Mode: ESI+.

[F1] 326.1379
180.0885:10 179.0851:100[C14H11+] 178.0773:48[C14H10+•] 130.0495:3 102.0551:5[C4H8NO2+] 84.0448:29[C4H6NO+]
Ion C19H20NO4+, likely [M+H]+ of C19H19NO4; structure open. Likely class: Fluorenes. (p = 0.80). RT 432 s. Energy setting: 55.
Possible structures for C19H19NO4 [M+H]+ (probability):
- Fmoc-GABA-OH, O=C(O)CCCNC(=O)OCC1c2ccccc2-c2ccccc21 0.09
- CC(CNC(=O)OCC1c2ccccc2-c2ccccc21)C(=O)O 0.06
- not listed 0.85

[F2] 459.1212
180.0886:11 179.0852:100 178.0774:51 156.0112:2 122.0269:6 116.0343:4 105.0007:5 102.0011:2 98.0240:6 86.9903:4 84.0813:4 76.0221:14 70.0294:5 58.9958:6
Tentative formulas, best first: C22H23N2O7S+ (score 0.68, explains 75%). The first would be C22H22N2O7S as [M+H]+. Assuming C22H23N2O7S+: assigned ions: 122.0269 C3H8NO2S+, 105.0007 C3H5O2S+, 98.0240 C4H4NO2+, 84.0813 C5H10N+, 76.0221 C2H6NS+, 70.0294 C3H4NO+, 58.9958 C2H3S+. RT 433 s. Energy setting: 55.

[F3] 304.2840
304.2837:4[precursor] 257.2661:6 256.2628:46[C16H34NO+] 122.0814:4[C4H12NO3+] 118.0862:15[C5H12NO2+] 89.0796:3 88.0761:100[C4H10NO+] 86.0604:3 85.1016:3 74.0606:20[C3H8NO+] 71.0861:9[C5H11+] 60.0452:5[C2H6NO+] 58.0659:13[C3H8N+] 57.0707:24[C4H9+] 56.0503:26[C3H6N+]
Tentatively N,N-bis(2-hydroxyethyl)tridecan-1-amine oxide, CCCCCCCCCCCCC[N+]([O-])(CCO)CCO or a related isomer (C17H37NO3, [M+H]+). Likely class: Organonitrogen compounds. (p = 0.55). RT 436 s. Energy setting: 55.
Possible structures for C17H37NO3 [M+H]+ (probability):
- N,N-bis(2-hydroxyethyl)tridecan-1-amine oxide, CCCCCCCCCCCCC[N+]([O-])(CCO)CCO 0.55
- not listed 0.45

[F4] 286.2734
286.2742:6[precursor] 269.2673:9 268.2628:70[C17H34NO+] 226.2528:4 118.0862:11[C5H12NO2+] 104.0706:5[C4H10NO2+] 101.0793:3 100.0759:100[C5H10NO+] 86.0604:80[C4H8NO+] 85.1015:6[C6H13+] 72.0813:10[C4H10N+] 71.0862:14[C5H11+] 70.0658:21[C4H8N+] 58.0659:29[C3H8N+] 57.0707:45[C4H9+] 56.0503:9[C3H6N+]
Ion C17H36NO2+, likely [M+H]+ of C17H35NO2; structure open. (p = 0.88). RT 441 s. Energy setting: 55.

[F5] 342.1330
240.2318:10 180.0882:9 179.0852:100[C14H11+] 178.0774:69[C14H10+•] 102.0553:6[C4H8NO2+] 74.0606:29[C3H8NO+] 57.0707:4[C4H9+] 56.0503:20[C3H6N+]
Tentatively Fmoc-D-allo-Thr-OH, CC(O)C(NC(=O)OCC1c2ccccc2-c2ccccc21)C(=O)O or a related isomer (C19H19NO5, [M+H]+). Likely class: Fluorenes. (p = 0.64). RT 443 s. Energy setting: 55.
Possible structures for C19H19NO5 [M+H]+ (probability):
- Fmoc-D-allo-Thr-OH, CC(O)C(NC(=O)OCC1c2ccccc2-c2ccccc21)C(=O)O 0.44
- Fmoc-N-Me-Ser-OH, CN(C(=O)OCC1c2ccccc2-c2ccccc21)C(CO)C(=O)O 0.11
- CC(CO)(NC(=O)OCC1c2ccccc2-c2ccccc21)C(=O)O 0.06
- O=C(NC(CCO)C(=O)O)OCC1c2ccccc2-c2ccccc21 0.03
- not listed 0.36

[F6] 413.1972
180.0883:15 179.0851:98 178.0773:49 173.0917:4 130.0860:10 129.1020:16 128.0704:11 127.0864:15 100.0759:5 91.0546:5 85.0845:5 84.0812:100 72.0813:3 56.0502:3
Ion C23H27N2O5+, likely [M+H]+ of C23H26N2O5; structure open. The selected precursor is its M+2 isotope peak. (p = 0.78). RT 445 s. Energy setting: 55.

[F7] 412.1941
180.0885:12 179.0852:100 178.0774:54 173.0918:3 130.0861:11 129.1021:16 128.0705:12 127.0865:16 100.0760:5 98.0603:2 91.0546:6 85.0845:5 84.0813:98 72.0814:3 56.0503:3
Ion C23H27N2O5+, likely [M+H]+ of C23H26N2O5; structure open. Likely class: Fluorenes. The selected precursor is its M+1 isotope peak. (p = 0.92). RT 448 s. Energy setting: 55.

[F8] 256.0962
194.0961:10[C14H12N+] 193.0883:7 180.0888:10 179.0851:94[C14H11+] 178.0774:100[C14H10+•] 177.0695:9[C14H9+] 176.0618:3 167.0849:4 166.0730:6 165.0696:57[C13H9+] 152.0618:5
Ion formula probably C15H14NO3+. (p = 0.60). RT 458 s. Energy setting: 55.
Possible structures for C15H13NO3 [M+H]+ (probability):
- O=C(O)N(O)CC1c2ccccc2-c2ccccc21 (in silico) 0.14
- not listed 0.86

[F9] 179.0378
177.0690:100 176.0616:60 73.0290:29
Ion formula probably C5H8NO6+. The selected precursor is its M+1 isotope peak. The spectrum may be mixed. RT 459 s. Energy setting: 55.

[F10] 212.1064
195.0800:3 180.0885:11 179.0851:100 178.0773:68[C14H10+•] 177.0696:10[C14H9+] 176.0615:5 167.0853:8[C13H11+] 166.0726:7 165.0696:70[C13H9+] 152.0616:9
Ion formula C14H14NO+; adduct and structure open. (p = 0.99). RT 460 s. Energy setting: 55.

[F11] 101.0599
101.0598:9[precursor] 83.0860:4 82.0738:5 74.0970:14 74.0606:5 74.0322:3 73.0654:100[C4H9O+] 73.0290:77[C3H5O2+] 69.0342:11[C4H5O+] 61.0291:3 60.0816:7 59.0499:20[C3H7O+] 58.0658:7 57.0706:5[C4H9+] 55.0551:10[C4H7+] 55.0187:58[C3H3O+]
Ion C5H9O2+, likely [M+H]+ of C5H8O2; structure open. Likely class: Carboxylic acids and derivatives. (p = 0.77) The spectrum may be mixed. RT 461 s. Energy setting: 55.
Possible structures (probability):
- Ethyl lactate, CCOC(=O)C(C)O as [M+H-H2O]+ 0.06
- Cyclobutanecarboxylic acid, O=C(O)C1CCC1 as [M+H]+ 0.05
- Ethyl acrylate, C=CC(=O)OCC as [M+H]+ 0.04
- not listed 0.85

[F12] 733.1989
563.1515:2 180.0885:4 179.0852:100[C14H11+] 178.0772:40[C14H10+•] 174.0245:2
Ion C38H34N2NaO12+, likely [2M+Na]+ of C19H17NO6; structure open. Likely class: Fluorenes. Another ion of the same compound would help confirm this. (p = 0.73). RT 462 s. Energy setting: 55.

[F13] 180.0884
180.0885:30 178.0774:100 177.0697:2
Ion formula C14H11+; adduct and structure open. The selected precursor is its M+1 isotope peak. RT 464 s. Energy setting: 55.

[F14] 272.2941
272.2947:7[precursor] 195.1378:28 167.1429:9 151.1477:10 149.1324:15 139.0751:11 137.0959:7 125.0961:5 123.1167:5[C9H15+] 111.0808:8 109.1013:23[C8H13+] 107.0854:7 95.0858:11[C7H11+] 85.1016:12[C6H13+] 83.0860:5[C6H11+] 71.0862:34[C5H11+] 62.0608:48[C2H8NO+] 57.0707:100[C4H9+]
Ion C17H38NO+, likely [M+H]+ of C17H37NO; structure open. (p = 0.78). RT 471 s. Energy setting: 55.

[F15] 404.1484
180.0889:10 179.0853:100[C14H11+] 178.0774:72[C14H10+•] 165.0544:3 162.0546:4 147.0436:4 136.0756:24[C8H10NO+] 123.0440:19[C7H7O2+] 119.0492:19[C8H7O+] 95.0494:7[C6H7O+] 91.0546:17[C7H7+]
Tentatively Fmoc-Tyr-OH, O=C(NC(Cc1ccc(O)cc1)C(=O)O)OCC1c2ccccc2-c2ccccc21 (C24H21NO5, [M+H]+). Likely class: Carboxylic acids and derivatives. (p = 0.61). RT 477 s. Energy setting: 55.
Possible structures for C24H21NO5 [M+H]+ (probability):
- Fmoc-Tyr-OH, O=C(NC(Cc1ccc(O)cc1)C(=O)O)OCC1c2ccccc2-c2ccccc21 0.61
- not listed 0.39

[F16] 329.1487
180.0886:9 179.0852:100[C14H11+] 178.0774:38[C14H10+•] 98.9846:6 90.0554:5[C3H8NO2+]
Ion C18H21N2O4+, likely [M+NH4]+ of C18H17NO4; structure open. Likely class: Fluorenes. (p = 0.79). RT 480 s. Energy setting: 55.
Possible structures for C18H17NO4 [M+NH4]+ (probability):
- Fmoc-Ala-OH, CC(NC(=O)OCC1c2ccccc2-c2ccccc21)C(=O)O 0.43
- Fmoc-Sar-OH, CN(CC(=O)O)C(=O)OCC1c2ccccc2-c2ccccc21 0.13
- not listed 0.44

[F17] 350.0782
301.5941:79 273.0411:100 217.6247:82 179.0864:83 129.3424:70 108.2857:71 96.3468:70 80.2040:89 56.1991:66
Ion formula C18H17KNO4+; adduct and structure open. Another ion of the same compound would help confirm this. Some main peaks are unassigned, so the spectrum may be mixed. RT 483 s. Energy setting: 55.

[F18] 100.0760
100.0760:100[precursor] 83.0496:1 82.0736:4 82.0657:5[C5H8N+] 81.0704:29 80.0580:1 79.0548:7 73.0654:21[C4H9O+] 72.0814:4[C4H10N+] 69.0342:2[C4H5O+] 59.0499:6[C3H7O+] 57.0707:2[C4H9+] 57.0344:3[C3H5O+] 56.0503:27[C3H6N+] 55.0550:18[C4H7+] 53.0394:2[C4H5+]
Ion C5H10NO+, likely [M+H]+ of C5H9NO; structure open. (p = 0.81). RT 488 s. Energy setting: 55.

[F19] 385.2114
270.2774:2 180.0886:9 179.0852:100[C14H11+] 178.0771:29[C14H10+•] 101.0602:12[C5H9O2+] 100.0759:44[C5H10NO+] 93.9914:2 79.0115:2 75.9466:2 60.9721:2 56.0505:7[C3H6N+] 55.0549:2
Ion C22H29N2O4+, likely [M+NH4]+ of C22H25NO4; structure open. Likely class: Fluorenes. (p = 0.90). RT 490 s. Energy setting: 55.
Possible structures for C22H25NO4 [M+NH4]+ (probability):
- ethyl 5-(9H-fluoren-9-ylmethoxycarbonylamino)pentanoate, CCOC(=O)CCCCNC(=O)OCC1c2ccccc2-c2ccccc21 0.27
- not listed 0.73

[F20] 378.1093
227.2265:10 218.0338:18[C10H11KO3+•] 200.0226:10 193.0380:11[C9H7NO4+•] 179.0851:100[C14H11+] 178.0777:49[C14H10+•] 175.0273:39[C9H5NO3+•] 56.9656:18 53.0843:6
Ion C20H21KNO4+, likely [M+K]+ of C20H21NO4; structure open. Another ion of the same compound would help confirm this. (p = 0.76). RT 491 s. Energy setting: 55.

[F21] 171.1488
171.1490:8[precursor] 89.0714:42[C3H9N2O+] 83.0860:26[C6H11+] 72.0450:100[C3H6NO+] 69.0706:9[C5H9+] 57.0707:9[C4H9+] 55.0551:31[C4H7+]
Ion C9H19N2O+, likely [M+H]+ of C9H18N2O; structure open. (p = 0.88). RT 493 s. Energy setting: 55.
Possible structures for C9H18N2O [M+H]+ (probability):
- 3-Cyclohexyl-1,1-dimethylurea, CN(C)C(=O)NC1CCCCC1 0.27
- not listed 0.73

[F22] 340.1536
180.0886:13 179.0852:100[C14H11+] 178.0773:61[C14H10+•] 101.0599:6[C5H9O2+] 100.0759:26[C5H10NO+] 56.0503:7[C3H6N+] 55.0551:7[C4H7+]
Tentatively 5-(9H-fluoren-9-ylmethoxycarbonylamino)pentanoic acid, O=C(O)CCCCNC(=O)OCC1c2ccccc2-c2ccccc21 or a related isomer (C20H21NO4, [M+H]+). Likely class: Fluorenes. (p = 0.51). RT 496 s. Energy setting: 55.
Possible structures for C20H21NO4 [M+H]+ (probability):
- 5-(9H-fluoren-9-ylmethoxycarbonylamino)pentanoic acid, O=C(O)CCCCNC(=O)OCC1c2ccccc2-c2ccccc21 0.42
- Fmoc-valine, CC(C)C(NC(=O)OCC1c2ccccc2-c2ccccc21)C(=O)O 0.07
- not listed 0.51

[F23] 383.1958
180.0884:9 179.0852:100[C14H11+] 178.0774:29[C14H10+•] 116.0708:12[C5H10NO2+] 114.0550:27[C5H8NO2+] 70.0658:76[C4H8N+]
Ion formula probably C22H27N2O4+. (p = 0.76). RT 501 s. Energy setting: 55.
Possible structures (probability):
- CCOC(=O)C1CCCN1C(=O)OCC1c2ccccc2-c2ccccc21 as [M+NH4]+ 0.30
- CN(C)CCCC(NC(=O)OCC1c2ccccc2-c2ccccc21)C(=O)O as [M+H]+ 0.03
- not listed 0.67

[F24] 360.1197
354.1979:5 186.9468:4 180.0885:10 179.0850:100[C14H11+] 178.0772:44[C14H10+•] 73.0293:4[C3H5O2+] 61.0042:3
Ion formula probably C20H19NNaO4+. Likely class: Fluorenes. (p = 0.64). RT 501 s. Energy setting: 55.
Possible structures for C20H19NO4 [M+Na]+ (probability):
- Fmoc-Pro-OH, O=C(O)C1CCCN1C(=O)OCC1c2ccccc2-c2ccccc21 0.30
- 2-(9H-fluoren-9-ylmethoxycarbonylamino)pent-4-enoic acid, C=CCC(NC(=O)OCC1c2ccccc2-c2ccccc21)C(=O)O 0.04
- not listed 0.66

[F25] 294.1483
180.0886:10 179.0852:100[C14H11+] 178.0774:47[C14H10+•] 116.0707:6[C5H10NO2+] 70.0658:35[C4H8N+]
Tentatively 9H-fluoren-9-ylmethyl pyrrolidine-2-carboxylate, O=C(OCC1c2ccccc2-c2ccccc21)C1CCCN1 (C19H19NO2, [M+H]+). (p = 0.51). RT 504 s. Energy setting: 55.
Possible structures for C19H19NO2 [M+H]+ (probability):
- 9H-fluoren-9-ylmethyl pyrrolidine-2-carboxylate, O=C(OCC1c2ccccc2-c2ccccc21)C1CCCN1 0.51
- not listed 0.49

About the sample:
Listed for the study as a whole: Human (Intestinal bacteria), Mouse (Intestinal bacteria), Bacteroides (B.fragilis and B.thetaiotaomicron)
MS platform: Thermo Q-Exactive HF
Preparation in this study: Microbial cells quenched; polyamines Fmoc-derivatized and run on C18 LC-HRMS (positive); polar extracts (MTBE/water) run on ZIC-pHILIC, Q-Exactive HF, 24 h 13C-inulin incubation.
Time: 24 h
Treatment: 13C-labelled inulin tracer
Method: Fmoc-derivatization-LC-HRMS
Material: microbial cells
Title: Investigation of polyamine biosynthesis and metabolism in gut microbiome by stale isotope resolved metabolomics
